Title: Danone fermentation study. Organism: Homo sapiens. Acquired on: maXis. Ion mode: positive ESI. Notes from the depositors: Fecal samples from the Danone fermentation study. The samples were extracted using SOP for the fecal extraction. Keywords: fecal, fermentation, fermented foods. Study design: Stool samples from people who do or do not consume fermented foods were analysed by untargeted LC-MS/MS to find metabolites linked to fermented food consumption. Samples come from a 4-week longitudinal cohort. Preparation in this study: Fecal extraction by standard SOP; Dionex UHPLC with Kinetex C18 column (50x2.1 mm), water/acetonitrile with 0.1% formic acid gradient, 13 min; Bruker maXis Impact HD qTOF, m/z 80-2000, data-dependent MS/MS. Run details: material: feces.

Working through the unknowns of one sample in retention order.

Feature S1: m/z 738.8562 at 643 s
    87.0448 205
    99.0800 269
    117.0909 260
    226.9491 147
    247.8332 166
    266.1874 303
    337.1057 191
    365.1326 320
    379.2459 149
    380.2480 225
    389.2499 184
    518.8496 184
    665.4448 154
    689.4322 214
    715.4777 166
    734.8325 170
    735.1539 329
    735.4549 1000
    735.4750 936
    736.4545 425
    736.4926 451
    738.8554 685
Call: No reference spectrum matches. No formula scored well. By mass alone: 117.0909 C6H13O2+, 87.0448 C4H7O2+.

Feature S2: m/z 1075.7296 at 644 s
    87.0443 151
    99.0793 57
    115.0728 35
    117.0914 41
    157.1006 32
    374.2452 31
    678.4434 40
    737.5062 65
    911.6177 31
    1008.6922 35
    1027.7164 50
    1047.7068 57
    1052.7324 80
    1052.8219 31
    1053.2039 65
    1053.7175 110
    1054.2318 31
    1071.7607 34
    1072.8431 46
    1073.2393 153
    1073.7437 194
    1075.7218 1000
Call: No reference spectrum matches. No formula scored well. By mass alone: 117.0914 C6H13O2+, 87.0443 C4H7O2+.

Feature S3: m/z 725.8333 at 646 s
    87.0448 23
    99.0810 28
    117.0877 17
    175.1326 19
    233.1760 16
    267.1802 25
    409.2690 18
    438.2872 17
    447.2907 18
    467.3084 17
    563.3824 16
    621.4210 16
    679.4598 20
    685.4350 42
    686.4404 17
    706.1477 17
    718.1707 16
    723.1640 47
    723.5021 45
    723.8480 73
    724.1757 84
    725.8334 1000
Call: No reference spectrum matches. No formula scored well. By mass alone: 99.0810 C6H11O+, 87.0448 C4H7O2+.

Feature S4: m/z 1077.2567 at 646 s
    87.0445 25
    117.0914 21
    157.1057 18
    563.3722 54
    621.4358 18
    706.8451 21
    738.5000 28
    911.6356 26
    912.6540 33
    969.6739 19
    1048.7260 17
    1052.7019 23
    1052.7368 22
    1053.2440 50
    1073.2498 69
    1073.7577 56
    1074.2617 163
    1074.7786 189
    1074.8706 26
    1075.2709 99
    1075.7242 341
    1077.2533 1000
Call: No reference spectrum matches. No formula scored well. By mass alone: 117.0914 C6H13O2+, 87.0445 C4H7O2+.

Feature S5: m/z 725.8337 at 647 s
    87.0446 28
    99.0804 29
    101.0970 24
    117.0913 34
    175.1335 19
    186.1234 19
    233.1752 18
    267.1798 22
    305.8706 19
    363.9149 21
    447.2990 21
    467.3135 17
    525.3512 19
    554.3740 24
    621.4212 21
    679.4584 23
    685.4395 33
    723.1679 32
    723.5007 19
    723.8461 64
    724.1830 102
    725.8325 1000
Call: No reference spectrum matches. No formula scored well. By mass alone: 117.0913 C6H13O2+, 99.0804 C6H11O+, 87.0446 C4H7O2+.

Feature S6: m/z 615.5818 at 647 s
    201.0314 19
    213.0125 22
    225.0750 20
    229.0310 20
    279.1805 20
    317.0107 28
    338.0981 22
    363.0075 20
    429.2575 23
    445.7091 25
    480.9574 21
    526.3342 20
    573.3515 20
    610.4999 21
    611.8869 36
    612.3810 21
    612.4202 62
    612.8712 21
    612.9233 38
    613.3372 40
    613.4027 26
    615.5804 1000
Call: Best ion formula, uncertain: C38H76N2NaO2+. This ion alone may not settle the call.

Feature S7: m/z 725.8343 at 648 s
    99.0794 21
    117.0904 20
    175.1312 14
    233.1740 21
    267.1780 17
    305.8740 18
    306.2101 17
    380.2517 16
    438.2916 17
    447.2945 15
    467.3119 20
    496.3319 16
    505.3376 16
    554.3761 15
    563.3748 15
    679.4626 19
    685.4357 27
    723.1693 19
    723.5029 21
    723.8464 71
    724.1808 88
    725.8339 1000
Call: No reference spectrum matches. No formula scored well.

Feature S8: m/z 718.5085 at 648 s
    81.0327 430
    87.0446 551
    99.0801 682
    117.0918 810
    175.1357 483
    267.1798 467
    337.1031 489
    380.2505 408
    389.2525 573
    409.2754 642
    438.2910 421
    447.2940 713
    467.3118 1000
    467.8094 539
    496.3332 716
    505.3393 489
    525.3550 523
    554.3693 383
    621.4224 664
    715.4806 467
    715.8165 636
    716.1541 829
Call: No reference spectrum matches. No formula scored well. By mass alone: 117.0918 C6H13O2+, 87.0446 C4H7O2+.

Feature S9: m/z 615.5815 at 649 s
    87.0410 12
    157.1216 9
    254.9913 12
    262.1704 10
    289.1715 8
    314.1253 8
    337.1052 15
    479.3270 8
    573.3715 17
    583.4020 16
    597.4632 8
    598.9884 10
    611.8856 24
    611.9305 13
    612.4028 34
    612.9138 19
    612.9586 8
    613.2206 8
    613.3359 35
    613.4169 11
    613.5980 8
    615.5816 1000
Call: Best ion formula, uncertain: C38H76N2NaO2+. This ion alone may not settle the call.

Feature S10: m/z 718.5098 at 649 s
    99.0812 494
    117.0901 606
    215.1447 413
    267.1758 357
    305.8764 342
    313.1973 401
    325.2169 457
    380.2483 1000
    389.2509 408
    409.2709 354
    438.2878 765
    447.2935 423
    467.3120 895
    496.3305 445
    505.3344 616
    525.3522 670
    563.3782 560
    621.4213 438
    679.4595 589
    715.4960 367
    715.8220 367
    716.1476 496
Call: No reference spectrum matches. No formula scored well. By mass alone: 99.0812 C6H11O+.

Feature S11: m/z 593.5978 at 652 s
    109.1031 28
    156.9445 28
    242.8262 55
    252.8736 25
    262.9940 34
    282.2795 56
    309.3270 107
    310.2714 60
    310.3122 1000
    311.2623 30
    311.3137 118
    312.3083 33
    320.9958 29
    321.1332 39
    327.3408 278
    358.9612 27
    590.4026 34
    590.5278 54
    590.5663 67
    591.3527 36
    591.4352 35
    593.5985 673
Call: Composition C38H77N2O2+; not identified further. A better scan would help confirm this.

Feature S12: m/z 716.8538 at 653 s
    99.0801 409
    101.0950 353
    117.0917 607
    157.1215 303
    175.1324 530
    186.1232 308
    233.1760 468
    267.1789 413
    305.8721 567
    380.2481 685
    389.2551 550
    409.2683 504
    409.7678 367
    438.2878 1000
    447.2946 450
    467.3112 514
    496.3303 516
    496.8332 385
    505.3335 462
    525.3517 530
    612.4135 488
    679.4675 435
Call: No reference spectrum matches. No formula scored well. By mass alone: 117.0917 C6H13O2+.

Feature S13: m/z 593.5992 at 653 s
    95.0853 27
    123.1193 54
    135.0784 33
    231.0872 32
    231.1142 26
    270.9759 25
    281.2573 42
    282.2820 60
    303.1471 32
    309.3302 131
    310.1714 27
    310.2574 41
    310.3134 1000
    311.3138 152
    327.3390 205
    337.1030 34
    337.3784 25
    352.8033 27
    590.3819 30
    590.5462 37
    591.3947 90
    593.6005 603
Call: Best ion formula, uncertain: C38H77N2O2+. A better scan would help confirm this.

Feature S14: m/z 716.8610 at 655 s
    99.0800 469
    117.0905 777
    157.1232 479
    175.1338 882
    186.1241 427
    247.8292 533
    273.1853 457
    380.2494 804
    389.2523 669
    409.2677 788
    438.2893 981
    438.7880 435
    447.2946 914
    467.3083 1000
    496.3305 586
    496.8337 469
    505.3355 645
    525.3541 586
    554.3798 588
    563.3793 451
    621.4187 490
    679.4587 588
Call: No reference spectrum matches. No formula scored well.

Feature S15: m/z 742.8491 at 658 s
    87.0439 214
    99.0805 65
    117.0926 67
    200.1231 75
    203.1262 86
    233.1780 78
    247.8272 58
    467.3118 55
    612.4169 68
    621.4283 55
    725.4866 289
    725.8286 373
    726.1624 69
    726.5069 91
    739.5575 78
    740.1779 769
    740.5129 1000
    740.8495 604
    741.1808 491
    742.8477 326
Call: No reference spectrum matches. No formula scored well. By mass alone: 99.0805 C6H11O+, 87.0439 C4H7O2+.

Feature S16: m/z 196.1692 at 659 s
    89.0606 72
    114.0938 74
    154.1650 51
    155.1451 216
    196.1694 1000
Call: Composition C12H22NO+; not identified further. A better scan would help confirm this.

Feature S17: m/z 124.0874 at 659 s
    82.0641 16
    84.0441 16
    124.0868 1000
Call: Composition C6H10N3+; not identified further. A better scan would help confirm this.

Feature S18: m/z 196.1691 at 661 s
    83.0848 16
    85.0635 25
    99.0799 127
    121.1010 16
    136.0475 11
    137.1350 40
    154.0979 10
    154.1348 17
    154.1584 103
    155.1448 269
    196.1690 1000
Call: Composition C12H22NO+; not identified further. A better scan would help confirm this.

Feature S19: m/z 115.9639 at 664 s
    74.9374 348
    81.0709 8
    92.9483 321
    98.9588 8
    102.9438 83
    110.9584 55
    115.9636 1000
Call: Likely inorganic or metal-containing ion.

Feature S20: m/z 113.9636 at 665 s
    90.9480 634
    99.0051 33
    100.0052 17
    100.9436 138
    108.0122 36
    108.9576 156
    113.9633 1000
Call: Likely inorganic or metal-containing ion.

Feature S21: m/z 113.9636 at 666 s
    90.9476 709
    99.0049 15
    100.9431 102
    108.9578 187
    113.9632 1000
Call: Likely inorganic or metal-containing ion.

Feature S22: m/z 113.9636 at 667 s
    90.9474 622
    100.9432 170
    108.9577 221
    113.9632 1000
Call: Likely iron adduct ion: FeC2H4NO+.
